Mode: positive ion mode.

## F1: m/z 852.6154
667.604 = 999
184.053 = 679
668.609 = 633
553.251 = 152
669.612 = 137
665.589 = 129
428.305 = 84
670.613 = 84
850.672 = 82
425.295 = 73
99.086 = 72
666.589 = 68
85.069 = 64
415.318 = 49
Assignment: Best ion formula, uncertain: C48H87NO9P+. Estimated probability 0.52. It comes off at 447 s.
Peaks: 665.589: C45H77O3+ | 667.604: C45H79O3+ | 668.609: C41H83NO3P+

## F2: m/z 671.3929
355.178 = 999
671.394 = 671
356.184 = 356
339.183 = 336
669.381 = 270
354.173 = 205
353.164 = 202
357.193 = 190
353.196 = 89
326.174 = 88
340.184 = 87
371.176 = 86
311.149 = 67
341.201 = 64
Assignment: No confident match or formula. It comes off at 424 s.

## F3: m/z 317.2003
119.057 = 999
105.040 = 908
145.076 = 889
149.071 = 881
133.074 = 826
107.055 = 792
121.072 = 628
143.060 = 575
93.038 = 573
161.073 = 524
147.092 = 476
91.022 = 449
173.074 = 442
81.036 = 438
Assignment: By mass alone: 147.092 C9H11N2+, 145.076 C9H9N2+, 143.060 C9H7N2+. It comes off at 412 s.

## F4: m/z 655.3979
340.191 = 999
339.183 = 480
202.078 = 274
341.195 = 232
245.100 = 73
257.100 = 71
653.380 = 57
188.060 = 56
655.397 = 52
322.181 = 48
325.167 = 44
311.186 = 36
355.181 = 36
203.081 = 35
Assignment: Ion formula C40H56NaO6+; adduct and structure open. It comes off at 435 s.

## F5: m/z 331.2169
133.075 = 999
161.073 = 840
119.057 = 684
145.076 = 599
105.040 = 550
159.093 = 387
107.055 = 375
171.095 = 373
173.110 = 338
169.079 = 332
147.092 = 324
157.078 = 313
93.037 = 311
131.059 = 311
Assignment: By mass alone: 147.092 C9H11N2+, 145.076 C9H9N2+. It comes off at 420 s.

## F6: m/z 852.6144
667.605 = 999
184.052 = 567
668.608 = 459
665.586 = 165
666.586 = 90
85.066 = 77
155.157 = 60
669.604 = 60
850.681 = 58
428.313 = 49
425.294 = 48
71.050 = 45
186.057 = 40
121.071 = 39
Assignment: Best ion formula, uncertain: C48H87NO9P+. Estimated probability 0.52. It comes off at 440 s.
Peaks: 71.050: C4H7O+ | 428.313: C20H47NO6P+ | 669.604: C41H81O6+

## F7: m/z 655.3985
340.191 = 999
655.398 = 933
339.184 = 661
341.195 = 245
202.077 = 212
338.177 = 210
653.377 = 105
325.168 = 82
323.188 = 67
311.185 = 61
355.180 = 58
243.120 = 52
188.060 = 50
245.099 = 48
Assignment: Best ion formula, uncertain: C40H56NaO6+. This spectrum alone may not be enough to confirm it. It comes off at 410 s.

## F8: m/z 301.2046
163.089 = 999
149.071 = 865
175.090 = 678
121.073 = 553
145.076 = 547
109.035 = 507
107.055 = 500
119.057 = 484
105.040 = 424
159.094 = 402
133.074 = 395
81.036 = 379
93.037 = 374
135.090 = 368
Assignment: No annotation. It comes off at 436 s.

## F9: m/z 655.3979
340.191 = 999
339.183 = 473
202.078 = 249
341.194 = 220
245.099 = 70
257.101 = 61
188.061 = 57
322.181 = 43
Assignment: Ion formula C40H56NaO6+; adduct and structure open. It comes off at 433 s.

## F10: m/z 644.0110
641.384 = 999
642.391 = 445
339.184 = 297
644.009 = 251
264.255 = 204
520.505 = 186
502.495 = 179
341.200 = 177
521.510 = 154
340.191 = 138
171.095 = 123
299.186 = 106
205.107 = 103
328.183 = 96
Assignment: No confident match or formula. It comes off at 433 s.

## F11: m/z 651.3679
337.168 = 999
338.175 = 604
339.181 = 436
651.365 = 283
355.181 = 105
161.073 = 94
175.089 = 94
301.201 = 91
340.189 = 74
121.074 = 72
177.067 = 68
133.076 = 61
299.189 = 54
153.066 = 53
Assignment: By mass alone: 153.066 C7H9N2O2+, 133.076 C8H9N2+. It comes off at 447 s.

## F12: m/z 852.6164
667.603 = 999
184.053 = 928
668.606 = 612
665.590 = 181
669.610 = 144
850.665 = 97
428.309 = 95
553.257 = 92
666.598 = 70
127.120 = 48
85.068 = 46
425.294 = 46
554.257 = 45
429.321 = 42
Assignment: Best ion formula, uncertain: C48H87NO9P+. Estimated probability 0.52. It comes off at 448 s.
Peaks: 429.321: C24H45O6+ | 667.603: C45H79O3+

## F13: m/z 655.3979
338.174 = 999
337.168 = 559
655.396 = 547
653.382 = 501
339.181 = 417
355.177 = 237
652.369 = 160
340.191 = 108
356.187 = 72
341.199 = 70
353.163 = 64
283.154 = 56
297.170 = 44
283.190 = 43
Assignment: Best ion formula, uncertain: C40H56NaO6+. This spectrum alone may not be enough to confirm it. It comes off at 449 s.

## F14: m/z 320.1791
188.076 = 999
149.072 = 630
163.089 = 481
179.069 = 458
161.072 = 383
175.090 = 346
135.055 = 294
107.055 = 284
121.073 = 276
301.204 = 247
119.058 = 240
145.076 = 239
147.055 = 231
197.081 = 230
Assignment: By mass alone: 145.076 C9H9N2+. It comes off at 411 s.

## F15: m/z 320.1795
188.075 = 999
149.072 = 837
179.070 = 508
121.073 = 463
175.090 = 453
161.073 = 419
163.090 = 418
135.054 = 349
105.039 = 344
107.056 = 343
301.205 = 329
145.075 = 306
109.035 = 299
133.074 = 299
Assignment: Unknown. It comes off at 407 s.

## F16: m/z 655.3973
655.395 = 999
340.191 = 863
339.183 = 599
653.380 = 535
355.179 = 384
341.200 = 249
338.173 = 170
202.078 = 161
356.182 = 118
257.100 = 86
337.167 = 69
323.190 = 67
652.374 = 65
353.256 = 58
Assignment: Best ion formula, uncertain: C40H56NaO6+. It comes off at 438 s.

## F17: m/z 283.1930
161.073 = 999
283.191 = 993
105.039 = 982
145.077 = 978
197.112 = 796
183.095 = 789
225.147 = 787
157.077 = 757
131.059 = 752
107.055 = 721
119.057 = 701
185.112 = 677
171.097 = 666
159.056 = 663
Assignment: Unknown. It comes off at 408 s.

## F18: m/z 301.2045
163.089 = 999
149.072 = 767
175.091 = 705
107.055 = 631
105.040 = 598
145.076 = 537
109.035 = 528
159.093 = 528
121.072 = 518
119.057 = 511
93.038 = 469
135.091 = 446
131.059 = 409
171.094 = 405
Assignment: No annotation. It comes off at 438 s.

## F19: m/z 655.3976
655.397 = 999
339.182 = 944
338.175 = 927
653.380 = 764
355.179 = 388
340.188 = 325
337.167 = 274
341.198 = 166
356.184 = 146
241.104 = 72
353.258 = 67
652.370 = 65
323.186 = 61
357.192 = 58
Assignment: Best ion formula, uncertain: C40H56NaO6+. This spectrum alone may not be enough to confirm it. It comes off at 447 s.

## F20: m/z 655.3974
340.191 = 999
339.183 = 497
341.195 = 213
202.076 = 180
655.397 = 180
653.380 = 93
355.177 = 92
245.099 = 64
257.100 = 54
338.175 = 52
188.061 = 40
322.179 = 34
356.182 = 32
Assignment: Ion formula C40H56NaO6+; adduct and structure open. It comes off at 432 s.

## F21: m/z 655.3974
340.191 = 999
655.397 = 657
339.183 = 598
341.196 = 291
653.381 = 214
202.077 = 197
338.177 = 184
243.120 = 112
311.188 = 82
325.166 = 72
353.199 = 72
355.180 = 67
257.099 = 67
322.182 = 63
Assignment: Best ion formula, uncertain: C40H56NaO6+. This spectrum alone may not be enough to confirm it. It comes off at 414 s.

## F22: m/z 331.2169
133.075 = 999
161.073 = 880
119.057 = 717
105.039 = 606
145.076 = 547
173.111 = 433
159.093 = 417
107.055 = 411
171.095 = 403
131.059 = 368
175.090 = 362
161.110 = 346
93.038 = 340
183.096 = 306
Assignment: By mass alone: 145.076 C9H9N2+. It comes off at 419 s.

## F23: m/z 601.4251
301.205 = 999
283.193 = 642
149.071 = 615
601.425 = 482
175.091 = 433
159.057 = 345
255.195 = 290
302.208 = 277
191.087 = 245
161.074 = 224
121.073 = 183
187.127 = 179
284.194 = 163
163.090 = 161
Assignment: No confident match or formula. It comes off at 406 s.

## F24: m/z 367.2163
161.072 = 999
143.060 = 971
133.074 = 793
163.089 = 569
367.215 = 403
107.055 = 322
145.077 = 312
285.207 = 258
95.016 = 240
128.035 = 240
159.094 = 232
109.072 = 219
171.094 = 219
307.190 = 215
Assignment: By mass alone: 143.060 C9H7N2+, 128.035 C5H6NO3+. It comes off at 417 s.

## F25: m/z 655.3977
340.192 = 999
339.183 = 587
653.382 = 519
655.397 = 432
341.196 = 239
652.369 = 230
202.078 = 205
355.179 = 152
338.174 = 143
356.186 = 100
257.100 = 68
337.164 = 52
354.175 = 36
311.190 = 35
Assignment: Best ion formula, uncertain: C40H56NaO6+. It comes off at 437 s.

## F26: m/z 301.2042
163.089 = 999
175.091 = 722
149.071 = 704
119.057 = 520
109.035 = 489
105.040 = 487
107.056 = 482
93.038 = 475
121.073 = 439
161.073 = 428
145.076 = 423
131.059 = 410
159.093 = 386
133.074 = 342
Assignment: By mass alone: 145.076 C9H9N2+. It comes off at 441 s.

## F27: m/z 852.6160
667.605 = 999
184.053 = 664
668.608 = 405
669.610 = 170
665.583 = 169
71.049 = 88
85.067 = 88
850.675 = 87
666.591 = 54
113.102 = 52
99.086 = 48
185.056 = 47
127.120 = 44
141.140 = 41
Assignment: Best ion formula, uncertain: C48H87NO9P+. It comes off at 454 s.

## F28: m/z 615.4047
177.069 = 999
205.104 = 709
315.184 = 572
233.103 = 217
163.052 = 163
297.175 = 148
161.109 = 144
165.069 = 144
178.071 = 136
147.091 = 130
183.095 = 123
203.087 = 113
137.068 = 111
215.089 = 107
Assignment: By mass alone: 147.091 C9H11N2+. It comes off at 435 s.

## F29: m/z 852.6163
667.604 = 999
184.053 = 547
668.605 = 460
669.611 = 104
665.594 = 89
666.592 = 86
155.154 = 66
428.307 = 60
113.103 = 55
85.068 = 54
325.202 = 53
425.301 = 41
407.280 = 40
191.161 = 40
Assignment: Best ion formula, uncertain: C48H87NO9P+. Estimated probability 0.52. It comes off at 444 s.
Peaks: 325.202: C18H29O5+ | 407.280: C24H39O5+ | 667.604: C45H79O3+

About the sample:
Mass spectrometer: maXis
Run type: standard
Study: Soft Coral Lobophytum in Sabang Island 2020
